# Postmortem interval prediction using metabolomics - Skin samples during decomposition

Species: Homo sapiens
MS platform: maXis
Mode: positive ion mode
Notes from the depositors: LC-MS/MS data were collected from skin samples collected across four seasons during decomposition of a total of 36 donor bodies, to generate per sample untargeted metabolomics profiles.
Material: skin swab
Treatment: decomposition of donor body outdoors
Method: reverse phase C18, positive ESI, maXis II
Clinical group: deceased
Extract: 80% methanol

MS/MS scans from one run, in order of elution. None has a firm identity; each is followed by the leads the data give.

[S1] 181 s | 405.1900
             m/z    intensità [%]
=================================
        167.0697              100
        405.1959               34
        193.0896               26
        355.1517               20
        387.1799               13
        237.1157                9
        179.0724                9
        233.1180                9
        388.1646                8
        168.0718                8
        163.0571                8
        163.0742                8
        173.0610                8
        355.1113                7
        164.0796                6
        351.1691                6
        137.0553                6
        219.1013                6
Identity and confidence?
Composition C22H29O7+; not identified further. This scan alone may not settle the call.
Annotated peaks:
  387.1799 C22H27O6+ (loss of H2O)
  355.1517 C21H23O5+ (loss of CH6O2)
  233.1180 C14H17O3+
  219.1013 C13H15O3+
  173.0610 C11H9O2+
  167.0697 C9H11O3+
  163.0742 C10H11O2+
Ranked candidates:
  15% 5,5'-Dimethoxysecoisolariciresinol, COc1cc(CC(CO)C(CO)Cc2cc(OC)c(O)c(OC)c2)cc(OC)c1O as [M+H-H2O]+
  5% COc1cc(CCC(=O)c2c(O)cc(O)c(CCC(C)C)c2O)cc(OC)c1O as [M+H]+
  80% none of these

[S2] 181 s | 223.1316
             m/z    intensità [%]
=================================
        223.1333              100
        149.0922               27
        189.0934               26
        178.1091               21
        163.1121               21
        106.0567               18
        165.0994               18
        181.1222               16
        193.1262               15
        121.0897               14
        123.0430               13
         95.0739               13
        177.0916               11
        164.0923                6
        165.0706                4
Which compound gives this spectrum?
Ion formula probably C13H19O3+. This spectrum alone may not be enough to confirm it.

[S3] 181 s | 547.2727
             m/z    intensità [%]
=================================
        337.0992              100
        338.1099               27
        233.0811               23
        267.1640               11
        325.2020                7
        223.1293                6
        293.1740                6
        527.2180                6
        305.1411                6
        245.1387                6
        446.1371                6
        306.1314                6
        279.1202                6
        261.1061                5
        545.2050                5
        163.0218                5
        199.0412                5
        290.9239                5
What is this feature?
Composition C24H44NaO12+; not identified further. This ion alone may not settle the call. Some main peaks are unassigned, so the spectrum may be mixed.
